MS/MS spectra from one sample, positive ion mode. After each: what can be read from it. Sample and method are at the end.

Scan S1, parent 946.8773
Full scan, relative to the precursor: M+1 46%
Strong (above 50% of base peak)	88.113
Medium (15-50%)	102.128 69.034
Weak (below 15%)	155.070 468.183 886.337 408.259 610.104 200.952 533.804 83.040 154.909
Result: Small ions: 155.070 C8H11O3+, 102.128 C6H16N+, 88.113 C5H14N+, 69.034 C4H5O+. Retention 31.9 min. CE 30.

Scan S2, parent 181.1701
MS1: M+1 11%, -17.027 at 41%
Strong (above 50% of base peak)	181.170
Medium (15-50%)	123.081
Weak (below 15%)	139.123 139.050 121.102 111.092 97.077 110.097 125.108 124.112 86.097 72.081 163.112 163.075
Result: Best ion formula, uncertain: C11H21N2+. The call may need more than this one scan. Retention 32.0 min. CE 30.

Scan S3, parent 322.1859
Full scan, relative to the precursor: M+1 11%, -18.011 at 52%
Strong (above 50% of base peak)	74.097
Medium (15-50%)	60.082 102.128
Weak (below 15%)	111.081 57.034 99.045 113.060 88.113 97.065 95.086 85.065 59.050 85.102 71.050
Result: Best ion formula, uncertain: C14H28NO7+. (p = 0.76). Retention 32.0 min. CE 30.
Assigned peaks: 113.060: C6H9O2+ | 111.081: C7H11O+ | 99.045: C5H7O2+ | 97.065: C6H9O+ | 95.086: C7H11+ | 57.034: C3H5O+

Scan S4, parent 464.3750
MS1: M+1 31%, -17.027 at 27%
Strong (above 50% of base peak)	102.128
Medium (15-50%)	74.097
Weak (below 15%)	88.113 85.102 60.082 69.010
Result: Tentative formulas, best first: C28H50NO4+ 0.64. Under C28H50NO4+: assigned ions: 102.128 C6H16N+, 88.113 C5H14N+, 85.102 C6H13+, 74.097 C4H12N+, 60.082 C3H10N+. Retention 32.0 min. CE 30.

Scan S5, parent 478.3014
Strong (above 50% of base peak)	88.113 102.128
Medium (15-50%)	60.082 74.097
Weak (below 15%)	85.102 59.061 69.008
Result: Small ions: 102.128 C6H16N+, 88.113 C5H14N+, 85.102 C6H13+, 74.097 C4H12N+, 69.008 C2HN2O+, 60.082 C3H10N+, 59.061 C2H7N2+. The spectrum may be mixed. Retention 32.0 min. CE 30.

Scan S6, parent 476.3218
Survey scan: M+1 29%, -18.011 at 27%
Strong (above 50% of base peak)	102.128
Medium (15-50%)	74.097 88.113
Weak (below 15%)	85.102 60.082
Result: Tentative formulas, best first: C24H46NO8+ 0.87. Under C24H46NO8+: peaks explained: 102.128 C6H16N+, 88.113 C5H14N+, 85.102 C6H13+, 74.097 C4H12N+, 60.082 C3H10N+. Retention 32.0 min. CE 30.

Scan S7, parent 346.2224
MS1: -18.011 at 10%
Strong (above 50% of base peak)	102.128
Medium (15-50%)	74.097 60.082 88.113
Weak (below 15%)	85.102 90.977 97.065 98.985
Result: Best ion formula, uncertain: C17H32NO6+. (p = 0.89). Retention 32.0 min. CE 30.
Assigned peaks: 85.102: C6H13+

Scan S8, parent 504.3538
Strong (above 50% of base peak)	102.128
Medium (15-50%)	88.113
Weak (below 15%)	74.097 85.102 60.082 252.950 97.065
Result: Tentative formulas, best first: C26H50NO8+ 0.88. Under C26H50NO8+: fragment formulas: 102.128 C6H16N+, 88.113 C5H14N+, 85.102 C6H13+, 74.097 C4H12N+, 60.082 C3H10N+. The spectrum may be mixed. Retention 32.1 min. CE 30.

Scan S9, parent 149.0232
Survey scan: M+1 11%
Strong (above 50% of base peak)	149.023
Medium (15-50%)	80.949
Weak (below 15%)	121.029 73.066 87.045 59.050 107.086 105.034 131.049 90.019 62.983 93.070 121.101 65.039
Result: Best ion formula, uncertain: C8H5O3+. Retention 32.1 min. CE 30.

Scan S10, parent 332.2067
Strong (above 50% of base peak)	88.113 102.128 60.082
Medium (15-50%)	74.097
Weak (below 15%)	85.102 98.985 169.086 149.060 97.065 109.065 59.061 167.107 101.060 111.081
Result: Best ion formula, uncertain: C16H30NO6+. The call may need more than this one scan. (p = 0.74) The spectrum may be mixed. Retention 32.1 min. CE 30.
Assigned peaks: 169.086: C9H13O3+ | 149.060: C9H9O2+ | 109.065: C7H9O+ | 97.065: C6H9O+ | 85.102: C6H13+

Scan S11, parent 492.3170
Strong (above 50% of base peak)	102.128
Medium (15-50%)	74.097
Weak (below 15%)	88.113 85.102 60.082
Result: Small ions: 102.128 C6H16N+, 88.113 C5H14N+, 85.102 C6H13+, 74.097 C4H12N+. Tentative formulas, best first: C24H46NO9+ 0.85. The spectrum may be mixed. Retention 32.1 min. CE 30.

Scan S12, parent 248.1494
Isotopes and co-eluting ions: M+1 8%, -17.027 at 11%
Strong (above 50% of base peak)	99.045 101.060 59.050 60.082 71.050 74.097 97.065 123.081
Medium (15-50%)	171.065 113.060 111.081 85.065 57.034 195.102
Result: Best ion formula, uncertain: C11H22NO5+. (p = 0.87). Retention 32.1 min. CE 30.
Assigned peaks: 195.102: C11H15O3+ loss of 2 H2O + NH3 | 171.065: C8H11O4+ loss of C3H11NO | 123.081: C8H11O+ | 113.060: C6H9O2+ | 111.081: C7H11O+ | 101.060: C5H9O2+ | 99.045: C5H7O2+ | 97.065: C6H9O+ | 85.065: C5H9O+ | 71.050: C4H7O+ | 59.050: C3H7O+ | 57.034: C3H5O+

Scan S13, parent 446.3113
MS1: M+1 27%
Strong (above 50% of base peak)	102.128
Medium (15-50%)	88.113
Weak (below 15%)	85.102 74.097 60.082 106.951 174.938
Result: Tentative formulas, best first: C23H44NO7+ 0.82. Under C23H44NO7+: assigned ions: 102.128 C6H16N+, 88.113 C5H14N+, 85.102 C6H13+, 74.097 C4H12N+, 60.082 C3H10N+. Retention 32.3 min. CE 30.

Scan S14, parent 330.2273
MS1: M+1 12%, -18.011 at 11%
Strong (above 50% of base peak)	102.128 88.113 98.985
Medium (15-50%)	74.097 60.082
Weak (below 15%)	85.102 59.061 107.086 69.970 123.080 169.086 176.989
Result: Best ion formula, uncertain: C17H32NO5+. Another ion of the same compound would help confirm this. (p = 0.77). Retention 32.3 min. CE 30.
Assigned peaks: 102.128: C6H16N+ | 88.113: C5H14N+ | 85.102: C6H13+ | 74.097: C4H12N+ | 60.082: C3H10N+

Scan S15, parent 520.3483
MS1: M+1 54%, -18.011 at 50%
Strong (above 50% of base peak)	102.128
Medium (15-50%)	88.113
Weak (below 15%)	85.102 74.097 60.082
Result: Small ions: 102.128 C6H16N+, 88.113 C5H14N+, 85.102 C6H13+, 74.097 C4H12N+. Tentative formulas, best first: C26H50NO9+ 0.77. Retention 32.3 min. CE 30.

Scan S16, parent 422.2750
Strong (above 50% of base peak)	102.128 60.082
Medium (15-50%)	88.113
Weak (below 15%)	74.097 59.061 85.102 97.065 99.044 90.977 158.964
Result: Tentative formulas, best first: C20H40NO8+ 0.85. Under C20H40NO8+: fragment formulas: 99.044 C5H7O2+, 97.065 C6H9O+, 85.102 C6H13+. The spectrum may be mixed. Retention 32.3 min. CE 30.

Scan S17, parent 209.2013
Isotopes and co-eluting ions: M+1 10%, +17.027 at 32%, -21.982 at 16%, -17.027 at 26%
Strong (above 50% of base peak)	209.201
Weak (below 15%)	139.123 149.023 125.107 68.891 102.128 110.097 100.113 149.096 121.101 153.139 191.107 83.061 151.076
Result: Best ion formula, uncertain: C13H25N2+. (p = 0.87). Retention 32.3 min. CE 30.
Assigned peaks: 209.201: precursor | 153.139: C9H17N2+ loss of C4H8 | 139.123: C8H15N2+ loss of C5H10 | 125.107: C7H13N2+ loss of C6H12 | 121.101: C9H13+ loss of C4H12N2 | 110.097: C7H12N+ loss of C6H13N | 102.128: C6H16N+ | 100.113: C6H14N+ | 83.061: C4H7N2+

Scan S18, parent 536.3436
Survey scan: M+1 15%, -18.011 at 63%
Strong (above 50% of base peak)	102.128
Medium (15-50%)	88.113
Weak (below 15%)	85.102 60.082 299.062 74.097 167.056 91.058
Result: Tentative formulas, best first: C26H50NO10+ 0.80. Under C26H50NO10+: assigned ions: 167.056 C5H11O6+, 85.102 C6H13+. Retention 32.3 min. CE 30.

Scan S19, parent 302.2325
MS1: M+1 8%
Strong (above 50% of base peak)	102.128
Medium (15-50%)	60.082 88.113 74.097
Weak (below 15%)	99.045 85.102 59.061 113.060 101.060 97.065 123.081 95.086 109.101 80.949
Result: Best ion formula, uncertain: C16H32NO4+. (p = 0.78). Retention 32.3 min. CE 30.
Assigned peaks: 123.081: C8H11O+ | 113.060: C6H9O2+ | 101.060: C5H9O2+ | 99.045: C5H7O2+ | 97.065: C6H9O+ | 95.086: C7H11+ | 85.102: C6H13+

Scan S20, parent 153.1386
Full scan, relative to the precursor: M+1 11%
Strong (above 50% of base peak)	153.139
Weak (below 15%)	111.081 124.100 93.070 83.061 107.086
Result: The ion is C9H17N2+. (p = 0.92). Retention 32.3 min. CE 30.
Assigned peaks: 153.139: precursor | 107.086: C8H11+ loss of CH6N2 | 93.070: C7H9+ loss of C2H8N2 | 83.061: C4H7N2+ loss of C5H10

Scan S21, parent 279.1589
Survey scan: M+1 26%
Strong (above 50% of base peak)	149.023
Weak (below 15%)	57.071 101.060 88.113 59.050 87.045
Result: Likely formula C16H22O4 ([M+H]+, ion C16H23O4+). (p = 0.98). Retention 32.3 min. CE 30.
Candidates for C16H22O4 [M+H]+, with the chance of each: Dibutyl phthalate, CCCCOC(=O)c1ccccc1C(=O)OCCCC 30% | Diisobutyl phthalate, CC(C)COC(=O)c1ccccc1C(=O)OCC(C)C 11% | other 59%
Assigned peaks: 149.023: C8H5O3+ | 57.071: C4H9+

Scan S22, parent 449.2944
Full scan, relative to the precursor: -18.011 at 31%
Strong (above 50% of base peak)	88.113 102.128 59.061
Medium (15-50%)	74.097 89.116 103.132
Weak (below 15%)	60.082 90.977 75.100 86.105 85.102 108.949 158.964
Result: Small ions: 102.128 C6H16N+, 88.113 C5H14N+, 74.097 C4H12N+, 60.082 C3H10N+, 59.061 C2H7N2+. Tentative formulas, best first: C24H41N4O2S+ 0.11. Retention 32.4 min. CE 30.

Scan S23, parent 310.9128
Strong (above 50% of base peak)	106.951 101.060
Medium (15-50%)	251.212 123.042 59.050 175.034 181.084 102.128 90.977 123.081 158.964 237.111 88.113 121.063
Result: Small ions: 102.128 C6H16N+, 101.060 C5H9O2+, 88.113 C5H14N+, 59.050 C3H7O+. Retention 32.4 min. CE 30.

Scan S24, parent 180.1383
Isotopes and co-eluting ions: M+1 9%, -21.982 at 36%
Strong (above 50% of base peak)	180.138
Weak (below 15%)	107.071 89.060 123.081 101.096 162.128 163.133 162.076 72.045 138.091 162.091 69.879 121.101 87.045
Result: Best ion formula, uncertain: C11H18NO+. Retention 32.4 min. CE 30.

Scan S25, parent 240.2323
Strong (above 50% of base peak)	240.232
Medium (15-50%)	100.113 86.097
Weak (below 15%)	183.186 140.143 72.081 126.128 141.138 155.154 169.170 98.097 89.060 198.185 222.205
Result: Likely formula C15H29NO ([M+H]+, ion C15H30NO+). (p = 0.76). Retention 32.5 min. CE 30.
Assigned peaks: 240.232: precursor | 198.185: C12H24NO+ loss of C3H6 | 140.143: C9H18N+ | 126.128: C8H16N+ | 100.113: C6H14N+ | 98.097: C6H12N+ | 86.097: C5H12N+ | 72.081: C4H10N+

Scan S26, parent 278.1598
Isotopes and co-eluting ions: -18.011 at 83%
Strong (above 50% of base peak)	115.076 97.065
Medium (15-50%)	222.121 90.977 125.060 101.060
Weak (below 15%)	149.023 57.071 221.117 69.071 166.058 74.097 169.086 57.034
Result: Likely formula C12H20O6 ([M+NH4]+, ion C12H24NO6+). (p = 0.79). Retention 32.5 min. CE 30.
Assigned peaks: 169.086: C9H13O3+ | 149.023: C8H5O3+ | 125.060: C7H9O2+ | 115.076: C6H11O2+ | 101.060: C5H9O2+ | 97.065: C6H9O+ | 69.071: C5H9+ | 57.071: C4H9+ | 57.034: C3H5O+

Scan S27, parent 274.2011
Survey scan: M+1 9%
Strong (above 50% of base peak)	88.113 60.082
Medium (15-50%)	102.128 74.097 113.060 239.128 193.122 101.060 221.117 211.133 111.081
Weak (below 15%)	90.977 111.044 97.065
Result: Best ion formula, uncertain: C14H28NO4+. (p = 0.85). Retention 32.5 min. CE 30.
Assigned peaks: 211.133: C12H19O3+ loss of C2H9NO | 193.122: C12H17O2+ loss of C2H11NO2 | 113.060: C6H9O2+ | 111.081: C7H11O+ | 111.044: C6H7O2+ | 101.060: C5H9O2+ | 97.065: C6H9O+

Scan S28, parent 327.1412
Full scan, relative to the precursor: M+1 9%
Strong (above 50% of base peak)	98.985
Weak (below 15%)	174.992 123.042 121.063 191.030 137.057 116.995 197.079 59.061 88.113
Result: Likely formula C14H24O7 ([M+Na]+, ion C14H24NaO7+). Another ion of the same compound would help confirm this. (p = 0.71). Retention 32.5 min. CE 30.
Assigned peaks: 123.042: C5H8NaO2+

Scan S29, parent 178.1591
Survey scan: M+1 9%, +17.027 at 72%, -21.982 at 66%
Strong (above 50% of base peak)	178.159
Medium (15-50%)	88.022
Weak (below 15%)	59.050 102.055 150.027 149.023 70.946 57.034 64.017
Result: Best ion formula, uncertain: C12H20N+. The call may need more than this one scan. Retention 32.5 min. CE 30.

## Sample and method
Sample origin: Homo sapiens
Acquired on: Thermo Q Exactive Orbitrap
Strain: MiaPaCa-2
Material: pancreatic cancer cells
Extract: methanol/MTBE/water lipid extraction (upper MTBE phase)
This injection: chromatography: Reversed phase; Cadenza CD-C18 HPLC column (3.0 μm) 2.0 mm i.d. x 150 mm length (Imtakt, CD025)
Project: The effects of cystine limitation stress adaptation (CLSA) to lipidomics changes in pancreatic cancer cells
